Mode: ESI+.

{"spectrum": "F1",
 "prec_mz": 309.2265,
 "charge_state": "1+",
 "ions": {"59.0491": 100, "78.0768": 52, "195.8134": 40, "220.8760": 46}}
Composition C15H33O6+; not identified further. A better scan would help confirm this. Much of the strong signal is not assigned to this ion. RT 844 s. Energy setting: 50.

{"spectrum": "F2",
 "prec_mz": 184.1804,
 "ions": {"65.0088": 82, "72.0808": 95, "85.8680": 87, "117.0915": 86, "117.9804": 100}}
Composition C10H22N3+; not identified further. A better scan would help confirm this. Much of the strong signal is not assigned to this ion. RT 843 s. Energy setting: 50.

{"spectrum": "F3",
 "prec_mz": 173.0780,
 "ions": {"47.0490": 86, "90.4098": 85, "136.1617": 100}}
Composition C6H14NaO4+; not identified further. This ion alone may not settle the call. RT 844 s. Energy setting: 50.

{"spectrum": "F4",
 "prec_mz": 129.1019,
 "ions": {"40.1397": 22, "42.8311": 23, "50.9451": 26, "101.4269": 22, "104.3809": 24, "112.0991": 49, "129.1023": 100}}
Composition C6H13N2O+; not identified further. A better scan would help confirm this. RT 845 s. Energy setting: 50.

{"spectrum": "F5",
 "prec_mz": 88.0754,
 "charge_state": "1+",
 "ions": {"43.0177": [17, "C2H3O+ (loss of C2H7N)"], "70.0652": [50, "C4H8N+ (loss of H2O)"], "85.5220": 7, "88.0755": [100, "C4H10NO+ (precursor)"]}}
Ion C4H10NO+, likely [M+H]+ of C4H9NO; structure open. RT 844 s. Energy setting: 50.
Possible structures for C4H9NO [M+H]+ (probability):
- Dimethylacetamide, CC(=O)N(C)C, p=0.24
- 3-aminobutan-2-one, CC(=O)C(C)N, p=0.07
- pyrrolidin-3-ol, OC1CCNC1, p=0.04
- 2-(1-Aziridinyl)ethanol, OCCN1CC1, p=0.03
- other, p=0.62

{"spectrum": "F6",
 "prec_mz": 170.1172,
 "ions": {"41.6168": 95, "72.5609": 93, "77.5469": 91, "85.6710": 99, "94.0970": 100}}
Composition C9H16NO2+; not identified further. A better scan would help confirm this. Much of the strong signal is not assigned to this ion. RT 845 s. Energy setting: 50.

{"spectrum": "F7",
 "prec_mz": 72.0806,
 "ions": {"41.9025": 9, "44.0495": [15, "C2H6N+ (loss of C2H4)"], "51.2020": 10, "55.0543": [32, "C4H7+ (loss of NH3)"], "68.7113": 8, "72.0807": [100, "C4H10N+ (precursor)"]}}
Ion C4H10N+, likely [M+H]+ of C4H9N; structure open. RT 844 s. Energy setting: 50.
Possible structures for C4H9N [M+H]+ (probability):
- Pyrrolidine, C1CCNC1, p=0.13
- other, p=0.87

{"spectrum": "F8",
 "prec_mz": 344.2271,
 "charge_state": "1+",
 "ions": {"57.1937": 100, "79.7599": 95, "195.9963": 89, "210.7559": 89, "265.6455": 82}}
Best ion formula, uncertain: C14H34NO8+. A better scan would help confirm this. Much of the strong signal is not assigned to this ion. RT 845 s. Energy setting: 50.

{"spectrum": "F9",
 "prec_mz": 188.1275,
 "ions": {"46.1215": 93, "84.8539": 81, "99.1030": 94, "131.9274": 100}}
Best ion formula, uncertain: C9H18NO3+. A better scan would help confirm this. Much of the strong signal is not assigned to this ion. RT 844 s. Energy setting: 50.

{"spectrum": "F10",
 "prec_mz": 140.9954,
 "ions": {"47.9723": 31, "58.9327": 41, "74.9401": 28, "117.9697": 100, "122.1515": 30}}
Likely inorganic or metal-containing ion. The spectrum may be mixed. RT 844 s. Energy setting: 50.

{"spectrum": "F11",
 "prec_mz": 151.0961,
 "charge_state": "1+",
 "ions": {"45.0335": [100, "C2H5O+"], "63.0067": [28, "CH3O3+ (loss of C5H12O)"], "89.0590": [22, "C4H9O2+ (loss of C2H6O2)"], "91.1007": 22}}
Ion C6H15O4+, likely [M+H]+ of C6H14O4; structure open. RT 845 s. Energy setting: 50.
Possible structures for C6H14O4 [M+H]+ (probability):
- Triethylene glycol, OCCOCCOCCO, p=0.25
- other, p=0.75

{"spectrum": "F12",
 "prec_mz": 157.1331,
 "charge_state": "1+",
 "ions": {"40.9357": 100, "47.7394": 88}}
Composition C8H17N2O+; not identified further. A better scan would help confirm this. Much of the strong signal is not assigned to this ion. RT 843 s. Energy setting: 50.

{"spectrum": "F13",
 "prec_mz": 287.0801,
 "ions": {"86.2609": 54, "177.0674": [100, "C7H14O3P+"], "180.0816": 68, "191.2783": 46, "199.7662": 55}}
Best ion formula, uncertain: C9H21O6P2+. A better scan would help confirm this. RT 844 s. Energy setting: 50.
Possible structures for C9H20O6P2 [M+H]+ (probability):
- CCC1(COP(C)(=O)OC)COP(C)(=O)OC1, p=0.33
- other, p=0.67

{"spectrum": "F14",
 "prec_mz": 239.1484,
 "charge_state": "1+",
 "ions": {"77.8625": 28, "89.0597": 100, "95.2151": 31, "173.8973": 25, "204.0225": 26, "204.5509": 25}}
Composition C10H23O6+; not identified further. Much of the strong signal is not assigned to this ion. RT 843 s. Energy setting: 50.

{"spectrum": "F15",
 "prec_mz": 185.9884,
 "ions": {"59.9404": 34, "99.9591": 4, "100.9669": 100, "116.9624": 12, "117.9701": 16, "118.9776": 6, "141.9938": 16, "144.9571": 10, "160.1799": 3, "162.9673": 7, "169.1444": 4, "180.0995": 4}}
Likely inorganic or metal-containing ion. The spectrum may be mixed. RT 845 s. Energy setting: 50.

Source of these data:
Instrument: Thermo Orbitrap Exploris 240
Run type: blank
Title: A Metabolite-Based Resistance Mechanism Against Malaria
